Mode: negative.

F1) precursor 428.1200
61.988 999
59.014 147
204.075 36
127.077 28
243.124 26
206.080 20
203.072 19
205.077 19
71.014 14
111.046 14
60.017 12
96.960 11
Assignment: Low-mass fragments fit 59.014 C2H3O2-. CE 27.5.

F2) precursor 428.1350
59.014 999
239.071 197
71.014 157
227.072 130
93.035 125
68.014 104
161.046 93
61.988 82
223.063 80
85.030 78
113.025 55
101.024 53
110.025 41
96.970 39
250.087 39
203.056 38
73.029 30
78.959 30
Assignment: Main product ions: 239.071 C15H11O3-, 227.072 C14H11O3-, 71.014 C3H3O2-, 59.014 C2H3O2-. Best ion formula, uncertain: C22H22NO8-. CE 27.5.

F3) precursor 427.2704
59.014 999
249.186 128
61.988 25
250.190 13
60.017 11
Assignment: Best ion formula, uncertain: C23H39O7-. CE 27.5.

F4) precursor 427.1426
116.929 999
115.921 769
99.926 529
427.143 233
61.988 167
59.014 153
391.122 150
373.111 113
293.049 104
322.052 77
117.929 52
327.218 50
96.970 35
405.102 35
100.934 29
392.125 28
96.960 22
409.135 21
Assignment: Mass differences fit 2 H2O to 391.122, 3 H2O to 373.111. Low-mass fragments fit 59.014 C2H3O2-. CE 27.5.

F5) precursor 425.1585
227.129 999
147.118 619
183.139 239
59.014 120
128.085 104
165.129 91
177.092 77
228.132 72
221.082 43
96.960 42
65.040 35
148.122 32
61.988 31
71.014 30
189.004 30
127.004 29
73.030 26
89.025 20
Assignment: Low-mass fragments fit 165.129 C11H17O-, 147.118 C11H15-, 59.014 C2H3O2-. Formula candidates: C16H29N2O9S- (93% of fragment height). CE 27.5.

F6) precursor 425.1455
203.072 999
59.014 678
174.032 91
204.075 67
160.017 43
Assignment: Main product ions: 203.072 C12H11O3-, 59.014 C2H3O2-. Best ion formula, uncertain: C20H25O10-. CE 27.5.

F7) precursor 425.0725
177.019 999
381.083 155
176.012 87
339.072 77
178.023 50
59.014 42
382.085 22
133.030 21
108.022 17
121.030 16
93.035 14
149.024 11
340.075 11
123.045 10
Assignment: Mass differences fit CO2 to 381.083. Tentatively O=C(O)CC(=O)OCC1OC(Oc2cc3ccc(=O)oc3cc2O)C(O)C(O)C1O or a related isomer (C18H18O12, [M-H]-). CE 27.5.
Chance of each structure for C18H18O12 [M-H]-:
O=C(O)CC(=O)OCC1OC(Oc2cc3ccc(=O)oc3cc2O)C(O)C(O)C1O: 0.66
none of these: 0.34

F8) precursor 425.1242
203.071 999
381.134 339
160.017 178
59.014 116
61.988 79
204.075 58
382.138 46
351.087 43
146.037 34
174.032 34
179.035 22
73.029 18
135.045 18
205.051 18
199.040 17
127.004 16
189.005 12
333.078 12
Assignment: Mass differences fit CO2 to 381.134. Fragment formulas: 381.134 C22H21O6-, 351.087 C20H15O6-, 203.071 C12H11O3-, 59.014 C2H3O2-. Best ion formula, uncertain: C23H21O8-. CE 27.5.

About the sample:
Organism listed for the study: Coriandrum sativum
MS platform: Q Exactive
Data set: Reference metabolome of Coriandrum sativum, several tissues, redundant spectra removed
